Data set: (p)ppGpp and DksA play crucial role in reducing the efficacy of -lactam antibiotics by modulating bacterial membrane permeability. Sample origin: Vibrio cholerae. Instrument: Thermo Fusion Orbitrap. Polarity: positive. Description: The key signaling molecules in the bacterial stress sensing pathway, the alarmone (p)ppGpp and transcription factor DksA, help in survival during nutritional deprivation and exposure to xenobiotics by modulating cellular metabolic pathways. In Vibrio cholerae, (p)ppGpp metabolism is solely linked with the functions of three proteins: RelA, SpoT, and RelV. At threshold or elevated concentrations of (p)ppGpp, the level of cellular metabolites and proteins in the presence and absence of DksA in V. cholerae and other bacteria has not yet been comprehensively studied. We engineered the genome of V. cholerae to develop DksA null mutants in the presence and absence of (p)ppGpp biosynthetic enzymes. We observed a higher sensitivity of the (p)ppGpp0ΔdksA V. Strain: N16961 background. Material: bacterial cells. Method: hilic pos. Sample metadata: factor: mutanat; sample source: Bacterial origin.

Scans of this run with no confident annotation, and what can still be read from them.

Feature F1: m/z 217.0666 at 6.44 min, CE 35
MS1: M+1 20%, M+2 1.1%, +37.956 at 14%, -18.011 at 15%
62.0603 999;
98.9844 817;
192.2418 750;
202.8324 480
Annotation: Likely glycerol-3-phosphoethanolamine, NCCOP(=O)(O)OCC(O)CO (C5H14NO6P, [M+H]+). Class: Glycerophospholipids. The selected precursor is its M+1 isotope peak.

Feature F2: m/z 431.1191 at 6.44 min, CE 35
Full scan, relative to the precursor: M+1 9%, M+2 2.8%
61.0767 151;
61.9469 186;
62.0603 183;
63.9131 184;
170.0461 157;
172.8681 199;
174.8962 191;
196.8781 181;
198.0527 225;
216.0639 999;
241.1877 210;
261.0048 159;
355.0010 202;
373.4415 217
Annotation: Likely glycerol-3-phosphoethanolamine, NCCOP(=O)(O)OCC(O)CO (C5H14NO6P, [2M+H]+). Class: Glycerophospholipids. Another ion of the same compound would help confirm this.
Peaks: 61.0767: C2H9N2+; 62.0603: C2H8NO+; 170.0461: C7H8NO4+; 198.0527: C5H13NO5P+; 216.0639: C5H15NO6P+

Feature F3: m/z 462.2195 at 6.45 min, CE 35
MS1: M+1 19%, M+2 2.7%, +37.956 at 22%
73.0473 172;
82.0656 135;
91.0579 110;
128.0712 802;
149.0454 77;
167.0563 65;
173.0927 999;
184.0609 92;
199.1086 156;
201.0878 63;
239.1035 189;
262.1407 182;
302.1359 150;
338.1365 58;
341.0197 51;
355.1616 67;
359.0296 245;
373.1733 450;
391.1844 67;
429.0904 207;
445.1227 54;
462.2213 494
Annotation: [M+H]+ of C18H31N5O9; a weak lead is Ala-gamma-Glu-meso-Dap-Ala, CC(N)C(=O)NC(CCC(=O)NC(CCCC(N)C(=O)O)C(=O)NC(C)C(=O)O)C(=O)O or something close to it. Class: Carboxylic acids and derivatives.
Possible structures for C18H31N5O9 [M+H]+ (probability): Ala-gamma-Glu-meso-Dap-Ala, CC(N)C(=O)NC(CCC(=O)NC(CCCC(N)C(=O)O)C(=O)NC(C)C(=O)O)C(=O)O (0.68); other (0.32)
Peaks: 82.0656: C5H8N+; 128.0712: C6H10NO2+; 149.0454: C5H9O5+; 173.0927: C7H13N2O3+; 184.0609: C8H10NO4+; 199.1086: C9H15N2O3+; 201.0878: C8H13N2O4+; 239.1035: C11H15N2O4+; 262.1407: C10H20N3O5+; 302.1359: C12H20N3O6+ (loss of C6H12N2O3); 338.1365: C15H20N3O6+ (loss of C3H12N2O3); 355.1616: C15H23N4O6+ (loss of C3H9NO3); 373.1733: C15H25N4O7+ (loss of C3H7NO2); 391.1844: C15H27N4O8+ (loss of C3H5NO); 462.2213: precursor

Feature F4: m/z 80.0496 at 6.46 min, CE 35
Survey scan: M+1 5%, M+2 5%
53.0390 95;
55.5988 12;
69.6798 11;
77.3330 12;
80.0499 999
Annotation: The ion is C5H6N+. This scan alone may not settle the call.
Peaks: 53.0390: C4H5+ (loss of HCN); 80.0499: precursor

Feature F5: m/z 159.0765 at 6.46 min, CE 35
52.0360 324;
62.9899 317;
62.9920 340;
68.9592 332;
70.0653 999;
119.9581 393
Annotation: Best ion formula, uncertain: C6H11N2O3+. Some main peaks are unassigned, so the spectrum may be mixed. The spectrum may be mixed.

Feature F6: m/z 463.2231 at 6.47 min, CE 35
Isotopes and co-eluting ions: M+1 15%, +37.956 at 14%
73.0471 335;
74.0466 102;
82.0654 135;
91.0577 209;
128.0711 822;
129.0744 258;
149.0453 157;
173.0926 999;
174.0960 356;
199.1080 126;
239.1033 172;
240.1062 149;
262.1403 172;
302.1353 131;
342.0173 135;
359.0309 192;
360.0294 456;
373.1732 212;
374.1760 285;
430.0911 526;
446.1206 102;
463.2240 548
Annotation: [M+H]+ of C18H31N5O9; a weak lead is Ala-gamma-Glu-meso-Dap-Ala, CC(N)C(=O)NC(CCC(=O)NC(CCCC(N)C(=O)O)C(=O)NC(C)C(=O)O)C(=O)O or something close to it. Class: Carboxylic acids and derivatives. The selected precursor is its M+1 isotope peak.

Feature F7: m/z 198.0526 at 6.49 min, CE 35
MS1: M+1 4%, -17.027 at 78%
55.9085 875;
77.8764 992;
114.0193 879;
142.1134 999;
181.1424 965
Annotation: Best ion formula, uncertain: C5H13NO5P+. Another ion of the same compound would help confirm this. Some main peaks are unassigned, so the spectrum may be mixed.

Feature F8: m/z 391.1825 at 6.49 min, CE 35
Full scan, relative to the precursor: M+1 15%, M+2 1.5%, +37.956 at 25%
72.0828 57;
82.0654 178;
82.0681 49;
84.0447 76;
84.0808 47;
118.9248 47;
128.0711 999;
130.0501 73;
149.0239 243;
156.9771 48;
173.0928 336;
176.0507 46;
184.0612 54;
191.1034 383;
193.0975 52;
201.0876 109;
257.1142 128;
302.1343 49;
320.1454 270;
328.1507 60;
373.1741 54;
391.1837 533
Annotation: [M+H]+ of C15H26N4O8; a weak lead is alanyl-gamma-glutamyl-meso-diaminopimelic acid, CC(N)C(=O)NC(CCC(=O)NC(CCCC(N)C(=O)O)C(=O)O)C(=O)O or something close to it. Class: Carboxylic acids and derivatives.
Possible structures for C15H26N4O8 [M+H]+ (probability): alanyl-gamma-glutamyl-meso-diaminopimelic acid, CC(N)C(=O)NC(CCC(=O)NC(CCCC(N)C(=O)O)C(=O)O)C(=O)O (0.62); other (0.38)
Peaks: 82.0654: C5H8N+; 84.0447: C4H6NO+; 84.0808: C5H10N+; 128.0711: C6H10NO2+; 130.0501: C5H8NO3+; 149.0239: C8H5O3+; 173.0928: C7H13N2O3+; 184.0612: C8H10NO4+; 191.1034: C7H15N2O4+; 193.0975: C10H13N2O2+ (loss of C5H14N2O6); 201.0876: C8H13N2O4+ (loss of C7H14N2O4); 257.1142: C11H17N2O5+ (loss of C4H10N2O3); 328.1507: C14H22N3O6+ (loss of CH5NO2); 373.1741: C15H25N4O7+ (loss of H2O); 391.1837: precursor

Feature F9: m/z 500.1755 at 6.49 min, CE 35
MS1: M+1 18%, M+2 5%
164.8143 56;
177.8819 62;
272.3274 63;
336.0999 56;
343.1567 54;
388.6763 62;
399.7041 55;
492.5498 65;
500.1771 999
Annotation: The ion is C18H31KN5O9+. Another ion of the same compound would help confirm this.

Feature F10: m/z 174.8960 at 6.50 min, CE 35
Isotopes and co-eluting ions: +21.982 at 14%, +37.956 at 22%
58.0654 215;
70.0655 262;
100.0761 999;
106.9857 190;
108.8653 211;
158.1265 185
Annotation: Unassigned.

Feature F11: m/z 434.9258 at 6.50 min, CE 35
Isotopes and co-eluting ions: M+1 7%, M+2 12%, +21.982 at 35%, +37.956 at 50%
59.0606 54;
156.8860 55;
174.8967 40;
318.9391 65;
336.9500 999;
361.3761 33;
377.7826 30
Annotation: Reads as inorganic or metal-containing ion.

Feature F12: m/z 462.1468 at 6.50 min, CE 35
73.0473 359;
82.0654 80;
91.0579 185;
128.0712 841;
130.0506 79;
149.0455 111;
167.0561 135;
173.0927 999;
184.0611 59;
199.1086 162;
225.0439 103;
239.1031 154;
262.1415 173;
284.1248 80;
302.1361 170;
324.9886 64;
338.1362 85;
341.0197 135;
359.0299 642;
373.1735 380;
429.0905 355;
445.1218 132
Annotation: Reads as siloxane background ion. The spectrum may be mixed.

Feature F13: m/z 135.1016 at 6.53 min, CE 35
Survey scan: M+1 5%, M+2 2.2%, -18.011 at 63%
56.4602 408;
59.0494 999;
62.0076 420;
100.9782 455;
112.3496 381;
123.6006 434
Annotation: Ion C6H15O3+, likely [M+H]+ of C6H14O3; structure open. Some main peaks are unassigned, so the spectrum may be mixed.

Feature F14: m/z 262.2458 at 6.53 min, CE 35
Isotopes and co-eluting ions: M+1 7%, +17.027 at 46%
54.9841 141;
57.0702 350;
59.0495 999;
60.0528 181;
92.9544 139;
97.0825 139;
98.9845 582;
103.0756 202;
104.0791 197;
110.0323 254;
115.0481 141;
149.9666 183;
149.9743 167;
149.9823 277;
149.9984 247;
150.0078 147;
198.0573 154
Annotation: The ion is C15H33O3+. The selected precursor is its M+1 isotope peak.

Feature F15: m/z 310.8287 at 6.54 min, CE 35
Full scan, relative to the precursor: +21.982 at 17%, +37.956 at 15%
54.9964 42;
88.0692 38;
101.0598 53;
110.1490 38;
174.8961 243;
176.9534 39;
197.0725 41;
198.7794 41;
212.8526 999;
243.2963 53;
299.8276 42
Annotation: Reads as inorganic or metal-containing ion. This scan alone may not settle the call.
